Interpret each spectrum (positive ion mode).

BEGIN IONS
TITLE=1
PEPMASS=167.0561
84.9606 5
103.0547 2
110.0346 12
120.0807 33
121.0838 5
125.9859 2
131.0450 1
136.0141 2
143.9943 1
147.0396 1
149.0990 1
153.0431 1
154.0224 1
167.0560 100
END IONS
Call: Tentative composition C6H7N4O2+. This spectrum alone may not be enough to confirm it. Elutes at 0.5 min.

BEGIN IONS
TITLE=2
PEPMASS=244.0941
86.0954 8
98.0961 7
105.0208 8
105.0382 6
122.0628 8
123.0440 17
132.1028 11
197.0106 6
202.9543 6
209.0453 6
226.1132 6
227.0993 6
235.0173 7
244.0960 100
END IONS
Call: By mass alone: 123.0440 C7H7O2+, 98.0961 C6H12N+. Elutes at 0.7 min.

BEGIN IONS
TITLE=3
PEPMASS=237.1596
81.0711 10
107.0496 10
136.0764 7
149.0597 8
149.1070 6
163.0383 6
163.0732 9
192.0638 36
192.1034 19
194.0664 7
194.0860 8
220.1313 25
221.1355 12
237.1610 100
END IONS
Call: By mass alone: 149.1070 C9H13N2+, 107.0496 C7H7O+. Elutes at 0.7 min.

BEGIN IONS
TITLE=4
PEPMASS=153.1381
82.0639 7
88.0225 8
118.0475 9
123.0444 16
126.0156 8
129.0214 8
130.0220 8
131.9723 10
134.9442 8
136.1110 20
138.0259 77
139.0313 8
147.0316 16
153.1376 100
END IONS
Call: Tentative composition C9H17N2+. This scan alone may not settle the call. Elutes at 1.2 min.

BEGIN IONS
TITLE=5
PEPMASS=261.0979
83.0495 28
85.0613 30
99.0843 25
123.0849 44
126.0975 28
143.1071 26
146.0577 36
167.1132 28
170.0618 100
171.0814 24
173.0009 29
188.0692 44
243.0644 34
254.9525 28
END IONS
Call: By mass alone: 83.0495 C5H7O+. Elutes at 1.5 min.

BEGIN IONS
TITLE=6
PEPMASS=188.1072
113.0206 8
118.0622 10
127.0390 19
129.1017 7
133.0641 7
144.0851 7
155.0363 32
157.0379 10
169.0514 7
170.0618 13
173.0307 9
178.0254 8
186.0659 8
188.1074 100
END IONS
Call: No confident match or formula. Elutes at 1.7 min.

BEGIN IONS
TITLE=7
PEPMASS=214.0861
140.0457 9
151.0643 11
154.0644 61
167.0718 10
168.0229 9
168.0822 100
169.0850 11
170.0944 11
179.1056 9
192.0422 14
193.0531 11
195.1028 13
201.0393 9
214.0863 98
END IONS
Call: Ion C13H12NO2+, likely [M+H]+ of C13H11NO2; structure open. Elutes at 1.8 min.

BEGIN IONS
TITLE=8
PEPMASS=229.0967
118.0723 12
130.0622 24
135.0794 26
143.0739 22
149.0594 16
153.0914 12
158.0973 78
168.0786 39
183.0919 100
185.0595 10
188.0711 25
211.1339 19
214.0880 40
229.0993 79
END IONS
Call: Losses from the precursor: CH2O2 to 183.0919. Elutes at 2.1 min.

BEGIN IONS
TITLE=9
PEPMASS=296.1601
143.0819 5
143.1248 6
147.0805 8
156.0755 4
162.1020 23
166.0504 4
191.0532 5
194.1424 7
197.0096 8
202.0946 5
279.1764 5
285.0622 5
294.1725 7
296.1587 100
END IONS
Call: By mass alone: 162.1020 C9H12N3+, 143.0819 C6H11N2O2+. Elutes at 2.1 min.

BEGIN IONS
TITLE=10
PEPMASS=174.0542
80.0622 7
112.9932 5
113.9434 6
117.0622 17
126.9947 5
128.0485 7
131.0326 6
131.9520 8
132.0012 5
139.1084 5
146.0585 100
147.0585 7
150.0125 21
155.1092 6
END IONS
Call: Tentative composition C10H8NO2+. This scan alone may not settle the call. Elutes at 2.2 min.

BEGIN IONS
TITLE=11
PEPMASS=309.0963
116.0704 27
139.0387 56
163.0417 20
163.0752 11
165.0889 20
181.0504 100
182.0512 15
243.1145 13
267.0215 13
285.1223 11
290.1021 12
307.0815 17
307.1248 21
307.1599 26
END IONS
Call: Tentative composition C15H17O7+. Elutes at 2.2 min.

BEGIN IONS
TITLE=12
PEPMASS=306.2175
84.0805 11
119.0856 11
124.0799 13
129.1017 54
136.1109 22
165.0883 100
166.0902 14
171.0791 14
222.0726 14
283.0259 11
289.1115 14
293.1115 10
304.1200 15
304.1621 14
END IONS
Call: By mass alone: 129.1017 C6H13N2O+, 119.0856 C9H11+, 84.0805 C5H10N+. Elutes at 2.4 min.

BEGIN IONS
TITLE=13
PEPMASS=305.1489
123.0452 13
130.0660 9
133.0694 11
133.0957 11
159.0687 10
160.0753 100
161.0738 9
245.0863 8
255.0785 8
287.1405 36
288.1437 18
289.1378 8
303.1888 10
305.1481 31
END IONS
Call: Tentative composition C16H21N2O4+. Elutes at 2.4 min.
Annotated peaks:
- m/z 160.0753 C10H10NO+ (C6H11NO3 lost)
- m/z 305.1481 C16H21N2O4+ (precursor)

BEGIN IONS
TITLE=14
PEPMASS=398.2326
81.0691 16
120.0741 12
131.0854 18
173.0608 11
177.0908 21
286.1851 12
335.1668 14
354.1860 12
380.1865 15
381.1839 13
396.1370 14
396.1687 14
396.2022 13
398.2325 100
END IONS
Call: Tentative composition C24H32NO4+. Elutes at 2.6 min.

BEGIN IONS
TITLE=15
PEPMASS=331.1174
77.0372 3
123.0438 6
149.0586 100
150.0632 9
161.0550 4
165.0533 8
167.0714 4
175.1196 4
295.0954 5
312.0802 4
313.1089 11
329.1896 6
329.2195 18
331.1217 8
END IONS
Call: Tentative composition C18H19O6+. This scan alone may not settle the call. Elutes at 2.7 min.
Annotated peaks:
- m/z 123.0438 C7H7O2+
- m/z 149.0586 C9H9O2+ (C9H10O4 lost)
- m/z 295.0954 C18H15O4+ (2 H2O lost)

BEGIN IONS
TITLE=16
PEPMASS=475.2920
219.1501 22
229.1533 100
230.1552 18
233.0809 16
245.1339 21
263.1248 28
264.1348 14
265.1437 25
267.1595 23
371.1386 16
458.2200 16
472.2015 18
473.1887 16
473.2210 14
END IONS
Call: Tentative composition C25H39N4O5+. Elutes at 3.1 min.

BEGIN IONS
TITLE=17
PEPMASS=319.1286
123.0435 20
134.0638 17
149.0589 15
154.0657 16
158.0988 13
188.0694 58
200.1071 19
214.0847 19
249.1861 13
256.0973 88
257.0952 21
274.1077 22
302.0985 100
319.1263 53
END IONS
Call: Losses from the precursor: CH3NO to 274.1077. Elutes at 3.2 min.

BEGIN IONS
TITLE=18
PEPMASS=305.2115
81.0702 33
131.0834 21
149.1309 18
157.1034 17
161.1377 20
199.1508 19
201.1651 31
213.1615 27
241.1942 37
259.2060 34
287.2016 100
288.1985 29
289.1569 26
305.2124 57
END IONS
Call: The ion is C19H29O3+. Elutes at 3.2 min.

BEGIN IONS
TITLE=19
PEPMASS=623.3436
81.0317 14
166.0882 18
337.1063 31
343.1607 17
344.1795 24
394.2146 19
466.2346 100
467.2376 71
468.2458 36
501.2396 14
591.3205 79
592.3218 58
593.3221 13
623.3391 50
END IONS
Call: Unknown. Elutes at 3.4 min.

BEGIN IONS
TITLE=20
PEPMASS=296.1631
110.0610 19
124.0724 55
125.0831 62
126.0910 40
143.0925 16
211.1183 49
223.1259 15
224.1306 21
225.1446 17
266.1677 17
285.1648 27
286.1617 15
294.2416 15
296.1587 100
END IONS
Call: By mass alone: 126.0910 C7H12NO+. Elutes at 3.4 min.

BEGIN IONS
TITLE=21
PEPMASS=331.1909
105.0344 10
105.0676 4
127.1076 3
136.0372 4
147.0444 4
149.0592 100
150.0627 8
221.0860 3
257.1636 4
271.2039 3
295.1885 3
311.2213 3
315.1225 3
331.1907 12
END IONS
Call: Tentative composition C20H27O4+. Elutes at 3.6 min.
Annotated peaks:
- m/z 147.0444 C9H7O2+ (C11H20O2 lost)
- m/z 149.0592 C9H9O2+ (C11H18O2 lost)
- m/z 331.1907 C20H27O4+ (precursor)

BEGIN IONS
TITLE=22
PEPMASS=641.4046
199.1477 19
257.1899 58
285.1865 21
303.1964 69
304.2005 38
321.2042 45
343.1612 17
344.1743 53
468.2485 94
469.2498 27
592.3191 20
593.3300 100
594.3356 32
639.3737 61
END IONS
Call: Tentative composition C38H57O8+. Elutes at 3.6 min.

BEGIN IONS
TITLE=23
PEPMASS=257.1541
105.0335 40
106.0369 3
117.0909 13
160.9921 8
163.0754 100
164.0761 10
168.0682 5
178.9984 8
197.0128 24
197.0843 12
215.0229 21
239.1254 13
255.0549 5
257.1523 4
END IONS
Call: Candidate ion formulas, none certain: C17H21O2+, score 0.27. Elutes at 3.9 min.

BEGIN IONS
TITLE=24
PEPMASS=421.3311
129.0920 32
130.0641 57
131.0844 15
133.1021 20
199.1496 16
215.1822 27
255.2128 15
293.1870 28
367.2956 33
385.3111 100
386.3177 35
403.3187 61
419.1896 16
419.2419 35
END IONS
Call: The ion is C26H45O4+. Elutes at 4.4 min.

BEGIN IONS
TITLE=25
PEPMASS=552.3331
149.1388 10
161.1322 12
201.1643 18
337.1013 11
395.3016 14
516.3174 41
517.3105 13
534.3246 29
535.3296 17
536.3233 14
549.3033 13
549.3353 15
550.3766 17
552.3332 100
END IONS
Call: By mass alone: 161.1322 C12H17+, 149.1388 C5H17N4O+. Elutes at 4.5 min.

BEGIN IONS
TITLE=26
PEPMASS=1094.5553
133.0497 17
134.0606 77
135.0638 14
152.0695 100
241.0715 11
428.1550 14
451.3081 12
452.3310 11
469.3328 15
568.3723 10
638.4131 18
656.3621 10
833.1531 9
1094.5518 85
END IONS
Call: Tentative composition C55H84NO21+. This spectrum alone may not be enough to confirm it. Elutes at 4.6 min.
Annotated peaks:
- m/z 133.0497 C5H9O4+
- m/z 134.0606 C8H8NO+
- m/z 152.0695 C8H10NO2+
- m/z 428.1550 C19H26NO10+
- m/z 451.3081 C29H41NO3+•
- m/z 452.3310 C33H42N+
- m/z 469.3328 C33H43NO+•
- m/z 656.3621 C33H54NO12+
- m/z 1094.5518 C55H84NO21+ (precursor)
Possible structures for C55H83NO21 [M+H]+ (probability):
- avenacin A-1, CNc1ccccc1C(=O)OC1CC2(C)C(O)CC3(C)C4(C)CCC5C(C)(CO)C(OC6OCC(OC7OC(CO)C(O)C(O)C7O)C(O)C6OC6OC(CO)C(O)C(O)C6O)CCC5(C)C4CC4OC43C2CC1(C)C=O 0.30
- CNc1ccccc1C(=O)OC1CC2(C)CCC3(C)C4(C)CCC5C(C)(CO)C(OC6OCC(OC7OC(CO)C(O)C(O)C7O)C(O)C6OC6OC(CO)C(O)C(O)C6O)CCC5(C)C4CC4OC43C2(O)CC1(C)C=O 0.06
- CNc1ccc(C(=O)OC2CC3(C)CCC4(C)C5(C)CCC6C(C)(CO)C(OC7OCC(OC8OC(CO)C(O)C(O)C8O)C(O)C7OC7OC(CO)C(O)C(O)C7O)CCC6(C)C5CC5OC54C3(O)CC2(C)C=O)cc1 0.05
- none of these 0.59

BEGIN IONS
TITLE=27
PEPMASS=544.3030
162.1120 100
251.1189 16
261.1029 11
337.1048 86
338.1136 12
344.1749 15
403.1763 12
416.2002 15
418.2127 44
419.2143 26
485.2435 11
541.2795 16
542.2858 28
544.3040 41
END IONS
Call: By mass alone: 162.1120 C7H16NO3+. Elutes at 4.7 min.

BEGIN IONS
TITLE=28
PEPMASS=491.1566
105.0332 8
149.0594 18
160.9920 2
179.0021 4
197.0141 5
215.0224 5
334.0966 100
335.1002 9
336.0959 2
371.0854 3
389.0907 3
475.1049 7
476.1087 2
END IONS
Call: Candidate ion formulas, none certain: C20H28N4NaO7S+, score 0.08. Elutes at 5.3 min.

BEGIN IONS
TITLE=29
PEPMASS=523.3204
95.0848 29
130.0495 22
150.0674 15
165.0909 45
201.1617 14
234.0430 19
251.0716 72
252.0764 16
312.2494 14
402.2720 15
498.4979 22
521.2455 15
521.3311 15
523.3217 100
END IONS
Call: By mass alone: 165.0909 C10H13O2+, 130.0495 C5H8NO3+, 95.0848 C7H11+. Elutes at 5.7 min.

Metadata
Organism or sample type: Homo sapiens
Mass spectrometer: maXis
Material: feces
Data set: Danone fermentation study
Tags: fecal, fermentation, fermented foods
Accession: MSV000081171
